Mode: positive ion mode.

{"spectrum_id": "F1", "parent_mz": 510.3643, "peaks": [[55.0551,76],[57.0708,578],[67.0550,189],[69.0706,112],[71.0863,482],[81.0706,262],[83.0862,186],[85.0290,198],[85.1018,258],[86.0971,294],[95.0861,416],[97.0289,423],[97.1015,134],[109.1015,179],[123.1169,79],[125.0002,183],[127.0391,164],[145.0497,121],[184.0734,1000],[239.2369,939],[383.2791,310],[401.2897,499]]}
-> Low-mass fragments fit 97.0289 C5H5O2+, 95.0861 C7H11+, 86.0971 C5H12N+. No confident formula. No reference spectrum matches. CE 27.5.

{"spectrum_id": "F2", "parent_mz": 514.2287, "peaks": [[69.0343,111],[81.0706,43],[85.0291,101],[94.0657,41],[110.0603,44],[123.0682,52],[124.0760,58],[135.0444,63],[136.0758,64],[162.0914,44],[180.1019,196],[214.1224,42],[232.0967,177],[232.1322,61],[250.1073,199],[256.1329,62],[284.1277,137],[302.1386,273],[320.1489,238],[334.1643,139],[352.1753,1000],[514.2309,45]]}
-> Fragments: 352.1753 C18H26NO6+, 302.1386 C17H20NO4+, 250.1073 C13H16NO4+. C24H36NO11+; most likely C24H35NO11 as [M+H]+. No structure assigned. (p = 0.85). CE 27.5.

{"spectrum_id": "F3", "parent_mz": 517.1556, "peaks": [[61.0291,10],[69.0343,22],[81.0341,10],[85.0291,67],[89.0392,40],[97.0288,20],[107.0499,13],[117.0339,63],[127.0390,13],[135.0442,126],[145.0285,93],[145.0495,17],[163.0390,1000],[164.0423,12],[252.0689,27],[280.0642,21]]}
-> Fragment formulas: 163.0390 C9H7O3+, 145.0285 C9H5O2+, 135.0442 C8H7O2+, 117.0339 C8H5O+, 89.0392 C7H5+, 85.0291 C4H5O2+. [M+H]+ of C22H28O14; a weak lead is O=C(C=Cc1ccc(OC2OC(CO)C(O)C(O)C2O)c(O)c1)OC1CC(O)(C(=O)O)CC(O)C1O or something close to it. (p = 0.52). CE 27.5.
Ranked candidates for C22H28O14 [M+H]+: O=C(C=Cc1ccc(OC2OC(CO)C(O)C(O)C2O)c(O)c1)OC1CC(O)(C(=O)O)CC(O)C1O: 0.13 | 4-O-(4-O-glucopyranosylcaffeoyl)quinic acid, O=C(C=Cc1ccc(OC2OC(CO)C(O)C(O)C2O)c(O)c1)OC1C(O)CC(O)(C(=O)O)CC1O: 0.06 | not listed: 0.81

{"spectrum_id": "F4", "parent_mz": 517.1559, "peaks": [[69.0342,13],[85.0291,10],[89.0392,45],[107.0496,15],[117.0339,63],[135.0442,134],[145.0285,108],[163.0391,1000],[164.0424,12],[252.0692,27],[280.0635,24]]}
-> Peaks explained: 163.0391 C9H7O3+, 145.0285 C9H5O2+, 135.0442 C8H7O2+, 117.0339 C8H5O+, 89.0392 C7H5+. [M+H]+ of C22H28O14; a weak lead is O=C(C=Cc1ccc(OC2OC(CO)C(O)C(O)C2O)c(O)c1)OC1CC(O)(C(=O)O)CC(O)C1O or something close to it. (p = 0.52). CE 27.5.
Ranked candidates for C22H28O14 [M+H]+: O=C(C=Cc1ccc(OC2OC(CO)C(O)C(O)C2O)c(O)c1)OC1CC(O)(C(=O)O)CC(O)C1O: 0.13 | 4-O-(4-O-glucopyranosylcaffeoyl)quinic acid, O=C(C=Cc1ccc(OC2OC(CO)C(O)C(O)C2O)c(O)c1)OC1C(O)CC(O)(C(=O)O)CC1O: 0.06 | not listed: 0.81

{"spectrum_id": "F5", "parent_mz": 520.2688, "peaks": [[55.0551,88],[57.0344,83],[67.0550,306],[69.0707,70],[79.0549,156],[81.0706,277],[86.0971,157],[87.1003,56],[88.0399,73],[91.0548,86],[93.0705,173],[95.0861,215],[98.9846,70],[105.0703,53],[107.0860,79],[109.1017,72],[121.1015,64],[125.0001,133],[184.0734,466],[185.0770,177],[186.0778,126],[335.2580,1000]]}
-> A weak lead: LPS 18:3, C24H42NO9P, [M+H]+. (p = 0.51). CE 27.5.

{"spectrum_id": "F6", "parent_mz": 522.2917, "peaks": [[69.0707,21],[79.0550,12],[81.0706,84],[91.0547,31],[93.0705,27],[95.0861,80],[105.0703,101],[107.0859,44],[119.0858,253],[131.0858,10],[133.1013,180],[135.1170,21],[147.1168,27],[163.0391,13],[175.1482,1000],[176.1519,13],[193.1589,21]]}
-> C24H44NO11+; most likely C24H40O11 as [M+NH4]+. No structure assigned. (p = 0.76). CE 27.5.

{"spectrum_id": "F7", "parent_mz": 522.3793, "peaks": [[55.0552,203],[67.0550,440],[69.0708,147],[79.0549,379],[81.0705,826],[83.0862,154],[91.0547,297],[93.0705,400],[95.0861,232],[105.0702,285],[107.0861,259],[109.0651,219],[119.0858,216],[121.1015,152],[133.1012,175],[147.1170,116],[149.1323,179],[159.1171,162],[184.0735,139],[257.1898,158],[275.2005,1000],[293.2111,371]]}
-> C30H52NO6+; most likely C30H48O6 as [M+NH4]+. No structure assigned. (p = 0.83). CE 27.5.

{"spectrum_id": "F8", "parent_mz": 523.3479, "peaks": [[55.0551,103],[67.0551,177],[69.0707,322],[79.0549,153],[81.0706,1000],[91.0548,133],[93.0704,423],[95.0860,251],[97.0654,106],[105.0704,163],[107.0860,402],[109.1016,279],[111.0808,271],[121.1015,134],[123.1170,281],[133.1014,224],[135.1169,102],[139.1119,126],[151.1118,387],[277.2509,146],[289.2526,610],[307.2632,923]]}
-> Low-mass fragments fit 151.1118 C10H15O+, 107.0860 C8H11+, 93.0704 C7H9+. No confident formula. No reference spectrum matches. CE 27.5.

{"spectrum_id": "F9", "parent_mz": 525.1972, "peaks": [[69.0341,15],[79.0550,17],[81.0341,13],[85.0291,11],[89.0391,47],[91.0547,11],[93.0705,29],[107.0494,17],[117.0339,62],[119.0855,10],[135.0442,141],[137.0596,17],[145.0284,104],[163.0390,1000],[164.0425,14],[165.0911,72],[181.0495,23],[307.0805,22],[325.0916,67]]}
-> Peaks explained: 165.0911 C10H13O2+, 163.0390 C9H7O3+, 145.0284 C9H5O2+, 135.0442 C8H7O2+. [M+H]+ of C25H32O12; a weak lead is CC1CC2OC(=O)C(COC3OC(COC(=O)C=Cc4ccc(O)c(O)c4)C(O)C(O)C3O)C2C1CO or something close to it. (p = 0.51). CE 27.5.

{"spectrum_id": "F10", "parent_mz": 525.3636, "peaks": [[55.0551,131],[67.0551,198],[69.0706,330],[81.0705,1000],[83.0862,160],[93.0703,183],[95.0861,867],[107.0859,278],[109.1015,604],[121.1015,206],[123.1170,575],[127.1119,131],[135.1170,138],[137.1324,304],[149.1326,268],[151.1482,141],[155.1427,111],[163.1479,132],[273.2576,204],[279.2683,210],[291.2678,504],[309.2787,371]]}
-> Low-mass fragments fit 109.1015 C8H13+, 95.0861 C7H11+, 81.0705 C6H9+. No confident formula. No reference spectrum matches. CE 27.5.

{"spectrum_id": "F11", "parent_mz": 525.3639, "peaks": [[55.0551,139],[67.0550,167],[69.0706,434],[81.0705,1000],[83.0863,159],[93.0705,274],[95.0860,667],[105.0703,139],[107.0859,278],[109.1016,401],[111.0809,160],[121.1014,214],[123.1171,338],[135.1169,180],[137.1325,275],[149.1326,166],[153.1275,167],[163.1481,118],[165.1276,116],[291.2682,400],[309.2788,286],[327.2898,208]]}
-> Low-mass fragments fit 123.1171 C9H15+, 109.1016 C8H13+, 95.0860 C7H11+. No confident formula. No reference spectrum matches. CE 27.5.

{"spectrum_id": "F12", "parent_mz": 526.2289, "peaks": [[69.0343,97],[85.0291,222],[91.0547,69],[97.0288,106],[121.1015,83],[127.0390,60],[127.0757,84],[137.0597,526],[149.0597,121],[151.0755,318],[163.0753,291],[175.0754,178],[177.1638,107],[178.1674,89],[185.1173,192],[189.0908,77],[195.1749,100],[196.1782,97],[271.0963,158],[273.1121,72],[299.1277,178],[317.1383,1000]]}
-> Fragments: 317.1383 C18H21O5+, 151.0755 C9H11O2+, 137.0597 C8H9O2+. [M+NH4]+ of C25H32O11; a weak lead is 4,7'-Epoxy-3'-methoxy-4',5,9,9'-lignanetetrol 9'-glucoside, COc1cc(C2Oc3c(O)cc(CCCO)cc3C2COC2OC(CO)C(O)C(O)C2O)ccc1O or something close to it. Likely class: 2-arylbenzofuran flavonoids. (p = 0.52). CE 27.5.

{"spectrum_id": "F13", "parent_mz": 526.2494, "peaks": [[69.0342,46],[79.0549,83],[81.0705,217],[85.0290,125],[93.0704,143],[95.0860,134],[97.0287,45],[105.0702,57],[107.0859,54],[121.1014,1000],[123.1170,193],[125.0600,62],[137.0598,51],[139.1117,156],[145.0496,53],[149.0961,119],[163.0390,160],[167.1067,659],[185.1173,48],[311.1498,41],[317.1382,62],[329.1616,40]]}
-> Assigned ions: 167.1067 C10H15O2+, 123.1170 C9H15+, 121.1014 C9H13+, 81.0705 C6H9+. [M+NH4]+ of C22H36O13; a weak lead is CC(=CCOC1OC(CO)C(O)C(O)C1O)CCC=C(C)C(=O)OC1OC(CO)C(O)C(O)C1O or something close to it. (p = 0.51). CE 27.5.
Ranked candidates for C22H36O13 [M+NH4]+: CC(=CCOC1OC(CO)C(O)C(O)C1O)CCC=C(C)C(=O)OC1OC(CO)C(O)C(O)C1O: 0.20 | 6-O-Oleuropeoylsucrose, CC(C)(O)C1CC=C(C(=O)OCC2OC(OC3(CO)OC(CO)C(O)C3O)C(O)C(O)C2O)CC1: 0.03 | not listed: 0.77

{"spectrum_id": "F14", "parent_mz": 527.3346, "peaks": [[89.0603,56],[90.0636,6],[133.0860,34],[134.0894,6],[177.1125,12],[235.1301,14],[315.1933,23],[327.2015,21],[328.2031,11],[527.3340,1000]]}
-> Low-mass fragments fit 133.0860 C6H13O3+, 89.0603 C4H9O2+. Commonly read as 133.0860 (polyethylene glycol unit), 89.0603 (polyethylene glycol unit), though other structures fit. No confident formula. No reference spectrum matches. CE 27.5.

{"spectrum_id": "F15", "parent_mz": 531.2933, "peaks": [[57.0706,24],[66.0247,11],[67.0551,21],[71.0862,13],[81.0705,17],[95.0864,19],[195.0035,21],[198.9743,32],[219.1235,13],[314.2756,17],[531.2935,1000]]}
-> Best ion formula, uncertain: C28H44NaO8+. (p = 0.52). CE 27.5.
